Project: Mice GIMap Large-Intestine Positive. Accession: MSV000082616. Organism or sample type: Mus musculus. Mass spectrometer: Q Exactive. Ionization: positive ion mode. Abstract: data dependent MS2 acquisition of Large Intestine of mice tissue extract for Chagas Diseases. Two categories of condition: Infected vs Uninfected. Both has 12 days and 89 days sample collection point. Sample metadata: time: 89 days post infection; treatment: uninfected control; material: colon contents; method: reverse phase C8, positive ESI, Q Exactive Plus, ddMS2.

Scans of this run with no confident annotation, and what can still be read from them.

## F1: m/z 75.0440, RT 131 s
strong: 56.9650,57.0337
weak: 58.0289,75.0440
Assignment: C3H7O2+; most likely C3H6O2 as [M+H]+. No structure assigned. (p = 0.98).
Peak formulas, by exact mass: m/z 57.0337 C3H5O+ (H2O lost); m/z 75.0440 C3H7O2+ precursor
Possible structures (probability): propionate, CCC(=O)O as [M+H]+, p=0.21; Reuterin, O=CCCO as [M+H]+, p=0.13; Hydroxyacetone, CC(=O)CO as [M+H]+, p=0.11; Glycerol, OCC(O)CO as [M+H-H2O]+, p=0.05; none of these, p=0.50

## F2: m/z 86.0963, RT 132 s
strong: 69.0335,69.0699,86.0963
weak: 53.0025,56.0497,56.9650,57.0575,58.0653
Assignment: C5H12N+; most likely C5H11N as [M+H]+. No structure assigned. (p = 0.80).
Peak formulas, by exact mass: m/z 56.0497 C3H6N+ (C2H6 lost); m/z 58.0653 C3H8N+ (C2H4 lost); m/z 69.0699 C5H9+ (NH3 lost); m/z 86.0963 C5H12N+ precursor
Possible structures for C5H11N [M+H]+ (probability): pentan-2-imine, CCCC(C)=N, p=0.07; Piperidine, C1CCNCC1, p=0.06; 2-methylbutan-1-imine, CCC(C)C=N, p=0.03; none of these, p=0.84

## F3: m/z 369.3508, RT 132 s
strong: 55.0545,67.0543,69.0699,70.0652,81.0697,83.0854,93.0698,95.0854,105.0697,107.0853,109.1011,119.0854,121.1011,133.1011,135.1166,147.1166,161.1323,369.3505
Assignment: Fragments with one fitting formula: 161.1323 C12H17+, 147.1166 C11H15+, 135.1166 C10H15+, 133.1011 C10H13+, 121.1011 C9H13+, 119.0854 C9H11+, 109.1011 C8H13+, 107.0853 C8H11+, 105.0697 C8H9+, 95.0854 C7H11+, 93.0698 C7H9+, 83.0854 C6H11+, 81.0697 C6H9+, 70.0652 C4H8N+, 69.0699 C5H9+, 67.0543 C5H7+, 55.0545 C4H7+. No confident formula. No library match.

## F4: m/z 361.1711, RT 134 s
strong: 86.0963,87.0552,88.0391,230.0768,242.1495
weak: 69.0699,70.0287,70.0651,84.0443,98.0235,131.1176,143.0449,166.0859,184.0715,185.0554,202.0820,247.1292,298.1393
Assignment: Tentatively Asn-Asp-Ile, CCC(C)C(NC(=O)C(CC(=O)O)NC(=O)C(N)CC(N)=O)C(=O)O or a related isomer (C14H24N4O7, [M+H]+). Likely class: Polypeptides. (p = 0.51).
Peak formulas, by exact mass: m/z 69.0699 C5H9+; m/z 70.0287 C3H4NO+; m/z 70.0651 C4H8N+; m/z 84.0443 C4H6NO+; m/z 86.0963 C5H12N+; m/z 87.0552 C3H7N2O+; m/z 88.0391 C3H6NO2+; m/z 98.0235 C4H4NO2+; m/z 131.1176 C6H15N2O+; m/z 143.0449 C5H7N2O3+; m/z 166.0859 C9H12NO2+; m/z 184.0715 C7H10N3O3+; m/z 185.0554 C7H9N2O4+; m/z 202.0820 C7H12N3O4+; m/z 230.0768 C8H12N3O5+; m/z 242.1495 C11H20N3O3+; m/z 247.1292 C10H19N2O5+; m/z 298.1393 C13H20N3O5+ (CH5NO2 lost)
Possible structures for C14H24N4O7 [M+H]+ (probability): Asn-Asp-Ile, CCC(C)C(NC(=O)C(CC(=O)O)NC(=O)C(N)CC(N)=O)C(=O)O, p=0.26; Asn-Asp-Leu, CC(C)CC(NC(=O)C(CC(=O)O)NC(=O)C(N)CC(N)=O)C(=O)O, p=0.05; none of these, p=0.69

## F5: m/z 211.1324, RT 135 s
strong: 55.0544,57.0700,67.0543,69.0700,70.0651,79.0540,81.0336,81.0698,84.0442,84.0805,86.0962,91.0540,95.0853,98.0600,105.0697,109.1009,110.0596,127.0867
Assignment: Fragments with one fitting formula: 109.1009 C8H13+, 105.0697 C8H9+, 95.0853 C7H11+, 91.0540 C7H7+, 86.0962 C5H12N+, 81.0698 C6H9+, 81.0336 C5H5O+, 79.0540 C6H7+, 69.0700 C5H9+, 67.0543 C5H7+, 57.0700 C4H9+, 55.0544 C4H7+. No confident formula. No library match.

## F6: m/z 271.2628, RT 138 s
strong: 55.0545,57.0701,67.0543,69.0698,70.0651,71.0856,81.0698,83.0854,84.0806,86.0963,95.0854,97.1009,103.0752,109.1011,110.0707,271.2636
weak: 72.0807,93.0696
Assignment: Fragments with one fitting formula: 103.0752 C5H11O2+, 97.1009 C7H13+, 83.0854 C6H11+, 71.0856 C5H11+, 70.0651 C4H8N+, 69.0698 C5H9+, 67.0543 C5H7+, 57.0701 C4H9+, 55.0545 C4H7+. No confident formula. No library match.

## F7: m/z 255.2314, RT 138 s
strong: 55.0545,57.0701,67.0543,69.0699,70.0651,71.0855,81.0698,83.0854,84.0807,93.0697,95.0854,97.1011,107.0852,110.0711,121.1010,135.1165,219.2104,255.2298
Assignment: Precursor loses 2 H2O to 219.2104. Fragments with one fitting formula: 97.1011 C7H13+, 95.0854 C7H11+, 83.0854 C6H11+, 81.0698 C6H9+, 71.0855 C5H11+, 69.0699 C5H9+, 67.0543 C5H7+, 57.0701 C4H9+, 55.0545 C4H7+. No confident formula. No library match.

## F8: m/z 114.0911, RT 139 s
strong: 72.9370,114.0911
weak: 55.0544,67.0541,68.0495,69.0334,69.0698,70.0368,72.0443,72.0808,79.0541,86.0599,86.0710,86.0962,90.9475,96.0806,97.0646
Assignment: Tentatively Caprolactam, OC1=NCCCCC1 (C6H11NO, [M+H]+). (p = 0.68).
Peak formulas, by exact mass: m/z 55.0544 C4H7+ (C2H5NO lost); m/z 67.0541 C5H7+ (CH5NO lost); m/z 68.0495 C4H6N+ (C2H6O lost); m/z 69.0334 C4H5O+ (C2H7N lost); m/z 69.0698 C5H9+ (CH3NO lost); m/z 72.0443 C3H6NO+ (C3H6 lost); m/z 72.0808 C4H10N+ (C2H2O lost); m/z 79.0541 C6H7+ (H2O + NH3 lost); m/z 86.0599 C4H8NO+ (C2H4 lost); m/z 86.0962 C5H12N+ (CO lost); m/z 96.0806 C6H10N+ (H2O lost); m/z 97.0646 C6H9O+ (NH3 lost); m/z 114.0911 C6H12NO+ precursor
Possible structures (probability): Caprolactam, OC1=NCCCCC1 as [M+H]+, p=0.68; Aminocaproic acid, NCCCCCC(=O)O as [M+H-H2O]+, p=0.04; none of these, p=0.28

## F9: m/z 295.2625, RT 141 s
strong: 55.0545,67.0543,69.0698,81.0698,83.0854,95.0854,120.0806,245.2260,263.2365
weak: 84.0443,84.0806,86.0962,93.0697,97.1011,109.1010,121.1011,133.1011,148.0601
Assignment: Precursor loses CH4O to 263.2365. Fragments with one fitting formula: 121.1011 C9H13+, 109.1010 C8H13+, 97.1011 C7H13+, 95.0854 C7H11+, 93.0697 C7H9+, 86.0962 C5H12N+, 84.0806 C5H10N+, 84.0443 C4H6NO+, 83.0854 C6H11+, 81.0698 C6H9+, 69.0698 C5H9+, 67.0543 C5H7+, 55.0545 C4H7+. No confident formula. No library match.

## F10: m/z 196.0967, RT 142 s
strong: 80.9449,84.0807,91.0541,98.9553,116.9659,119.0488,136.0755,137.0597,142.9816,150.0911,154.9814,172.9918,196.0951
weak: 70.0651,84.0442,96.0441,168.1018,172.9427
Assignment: Composition C10H14NO3+; not identified further. Some main peaks are unassigned, so the spectrum may be mixed.

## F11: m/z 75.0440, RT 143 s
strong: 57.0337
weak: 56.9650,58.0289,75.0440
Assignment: C3H7O2+; most likely C3H6O2 as [M+H]+. No structure assigned. (p = 0.98).
Peak formulas, by exact mass: m/z 57.0337 C3H5O+ (H2O lost); m/z 75.0440 C3H7O2+ precursor
Possible structures (probability): propionate, CCC(=O)O as [M+H]+, p=0.21; Reuterin, O=CCCO as [M+H]+, p=0.13; Hydroxyacetone, CC(=O)CO as [M+H]+, p=0.11; Glycerol, OCC(O)CO as [M+H-H2O]+, p=0.05; none of these, p=0.50

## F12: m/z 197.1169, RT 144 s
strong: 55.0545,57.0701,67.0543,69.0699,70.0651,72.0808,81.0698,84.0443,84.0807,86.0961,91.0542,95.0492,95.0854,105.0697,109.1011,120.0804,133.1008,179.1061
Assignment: Precursor loses H2O to 179.1061, CH2O2 + H2O to 133.1008. Fragments with one fitting formula: 133.1008 C10H13+, 120.0804 C8H10N+, 109.1011 C8H13+, 105.0697 C8H9+, 95.0854 C7H11+, 95.0492 C6H7O+, 91.0542 C7H7+, 86.0961 C5H12N+, 81.0698 C6H9+, 72.0808 C4H10N+, 69.0699 C5H9+, 67.0543 C5H7+, 57.0701 C4H9+, 55.0545 C4H7+. No confident formula. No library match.

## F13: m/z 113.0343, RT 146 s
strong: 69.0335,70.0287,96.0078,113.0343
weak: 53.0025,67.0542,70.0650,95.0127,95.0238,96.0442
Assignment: Composition C4H5N2O2+; not identified further. Likely class: Diazines. (p = 1.00).
Peak formulas, by exact mass: m/z 53.0025 C3HO+ (CH4N2O lost); m/z 70.0287 C3H4NO+ (HNCO lost); m/z 95.0238 C4H3N2O+ (H2O lost); m/z 96.0078 C4H2NO2+ (NH3 lost); m/z 113.0343 C4H5N2O2+ precursor

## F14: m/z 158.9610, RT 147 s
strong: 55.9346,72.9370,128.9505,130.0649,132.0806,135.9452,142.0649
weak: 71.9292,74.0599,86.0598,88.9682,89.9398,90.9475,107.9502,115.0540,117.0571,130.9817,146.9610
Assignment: Likely inorganic or metal-containing ion. (p = 0.80)

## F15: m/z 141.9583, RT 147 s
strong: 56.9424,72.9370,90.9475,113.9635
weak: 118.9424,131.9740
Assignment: Likely inorganic or metal-containing ion. (p = 0.80)

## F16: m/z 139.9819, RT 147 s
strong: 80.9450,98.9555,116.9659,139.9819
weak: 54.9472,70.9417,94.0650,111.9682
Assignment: Likely inorganic or metal-containing ion. (p = 0.80)

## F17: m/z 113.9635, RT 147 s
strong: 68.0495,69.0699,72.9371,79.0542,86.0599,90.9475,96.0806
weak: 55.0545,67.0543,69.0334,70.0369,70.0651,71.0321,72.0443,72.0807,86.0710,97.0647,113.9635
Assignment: Likely iron adduct ion: FeC2H4NO+. (p = 0.97)

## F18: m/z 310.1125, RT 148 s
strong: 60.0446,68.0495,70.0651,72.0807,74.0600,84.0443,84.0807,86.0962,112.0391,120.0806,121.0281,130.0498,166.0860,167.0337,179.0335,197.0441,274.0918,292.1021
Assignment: [M+H]+ of C11H19NO9; probably N-acetylneuraminate, CC(=O)NC1C(O)CC(O)(C(=O)O)OC1C(O)C(O)CO or a near isomer. Likely class: Organooxygen compounds. (p = 0.74).
Peak formulas, by exact mass: m/z 60.0446 C2H6NO+; m/z 68.0495 C4H6N+; m/z 70.0651 C4H8N+; m/z 72.0807 C4H10N+; m/z 74.0600 C3H8NO+; m/z 84.0443 C4H6NO+; m/z 84.0807 C5H10N+; m/z 86.0962 C5H12N+; m/z 112.0391 C5H6NO2+; m/z 120.0806 C8H10N+; m/z 121.0281 C7H5O2+; m/z 130.0498 C5H8NO3+; m/z 166.0860 C9H12NO2+; m/z 167.0337 C8H7O4+; m/z 179.0335 C9H7O4+; m/z 197.0441 C9H9O5+; m/z 274.0918 C11H16NO7+ (2 H2O lost); m/z 292.1021 C11H18NO8+ (H2O lost)
Possible structures for C11H19NO9 [M+H]+ (probability): N-acetylneuraminate, CC(=O)NC1C(O)CC(O)(C(=O)O)OC1C(O)C(O)CO, p=0.48; Aceneuramic acid, CC(=O)NC(C(O)CC(=O)C(=O)O)C(O)C(O)C(O)CO, p=0.06; none of these, p=0.46

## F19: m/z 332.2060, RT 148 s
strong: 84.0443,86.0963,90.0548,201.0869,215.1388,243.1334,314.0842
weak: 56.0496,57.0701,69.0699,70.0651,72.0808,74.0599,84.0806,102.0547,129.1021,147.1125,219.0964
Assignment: C16H30NO6+; most likely C16H29NO6 as [M+H]+. No structure assigned. This scan alone may not settle the call. (p = 0.76).
Peak formulas, by exact mass: m/z 56.0496 C3H6N+; m/z 57.0701 C4H9+; m/z 69.0699 C5H9+; m/z 70.0651 C4H8N+; m/z 72.0808 C4H10N+; m/z 74.0599 C3H8NO+; m/z 84.0443 C4H6NO+; m/z 84.0806 C5H10N+; m/z 86.0963 C5H12N+; m/z 90.0548 C3H8NO2+; m/z 102.0547 C4H8NO2+
Possible structures for C16H29NO6 [M+H]+ (probability): 3-hydroxyundecanoyl glutamic acid, CCCCCCCCC(O)CC(=O)NC(CCC(=O)O)C(=O)O (in silico), p=0.12; none of these, p=0.88

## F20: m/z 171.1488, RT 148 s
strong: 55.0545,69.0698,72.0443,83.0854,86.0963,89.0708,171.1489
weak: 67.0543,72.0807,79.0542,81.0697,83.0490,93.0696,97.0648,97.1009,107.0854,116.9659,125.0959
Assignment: C9H19N2O+; most likely C9H18N2O as [M+H]+. No structure assigned. (p = 0.89).
Peak formulas, by exact mass: m/z 55.0545 C4H7+; m/z 67.0543 C5H7+; m/z 69.0698 C5H9+; m/z 72.0443 C3H6NO+ (C6H13N lost); m/z 72.0807 C4H10N+ (C5H9NO lost); m/z 79.0542 C6H7+ (C3H12N2O lost); m/z 81.0697 C6H9+ (C3H10N2O lost); m/z 83.0490 C5H7O+ (C4H12N2 lost); m/z 83.0854 C6H11+ (C3H8N2O lost); m/z 86.0963 C5H12N+ (C4H7NO lost); m/z 89.0708 C3H9N2O+ (C6H10 lost); m/z 93.0696 C7H9+ (C2H10N2O lost); m/z 97.0648 C6H9O+ (C3H10N2 lost); m/z 97.1009 C7H13+ (C2H6N2O lost); m/z 107.0854 C8H11+ (CH8N2O lost); m/z 125.0959 C8H13O+ (CH6N2 lost); m/z 171.1489 C9H19N2O+ precursor
Possible structures for C9H18N2O [M+H]+ (probability): 3-Cyclohexyl-1,1-dimethylurea, CN(C)C(=O)NC1CCCCC1, p=0.22; none of these, p=0.78

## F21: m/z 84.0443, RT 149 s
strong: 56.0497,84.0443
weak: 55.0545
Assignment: C4H6NO+; most likely C4H5NO as [M+H]+. No structure assigned. (p = 0.80).
Peak formulas, by exact mass: m/z 56.0497 C3H6N+ (CO lost); m/z 84.0443 C4H6NO+ precursor

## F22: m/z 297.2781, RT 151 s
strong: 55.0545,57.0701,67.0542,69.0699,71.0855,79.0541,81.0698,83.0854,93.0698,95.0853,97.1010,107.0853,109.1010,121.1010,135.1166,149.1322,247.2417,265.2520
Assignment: Precursor loses CH4O to 265.2520. Fragments with one fitting formula: 109.1010 C8H13+, 97.1010 C7H13+, 95.0853 C7H11+, 93.0698 C7H9+, 83.0854 C6H11+, 81.0698 C6H9+, 79.0541 C6H7+, 71.0855 C5H11+, 69.0699 C5H9+, 67.0542 C5H7+, 57.0701 C4H9+, 55.0545 C4H7+. No confident formula. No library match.

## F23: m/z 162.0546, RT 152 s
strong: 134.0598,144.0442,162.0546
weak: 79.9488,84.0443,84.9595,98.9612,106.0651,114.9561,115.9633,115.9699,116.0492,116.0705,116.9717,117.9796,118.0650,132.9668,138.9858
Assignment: Ion formula probably C9H8NO2+.

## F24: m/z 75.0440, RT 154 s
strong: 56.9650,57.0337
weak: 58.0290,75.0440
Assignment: C3H7O2+; most likely C3H6O2 as [M+H]+. No structure assigned. (p = 0.98).
Peak formulas, by exact mass: m/z 57.0337 C3H5O+ (H2O lost); m/z 75.0440 C3H7O2+ precursor
Possible structures (probability): propionate, CCC(=O)O as [M+H]+, p=0.21; Reuterin, O=CCCO as [M+H]+, p=0.13; Hydroxyacetone, CC(=O)CO as [M+H]+, p=0.11; Glycerol, OCC(O)CO as [M+H-H2O]+, p=0.05; none of these, p=0.50

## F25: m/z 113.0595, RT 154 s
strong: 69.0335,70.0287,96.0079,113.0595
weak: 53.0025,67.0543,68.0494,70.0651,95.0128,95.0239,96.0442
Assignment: Composition C6H9O2+; not identified further.
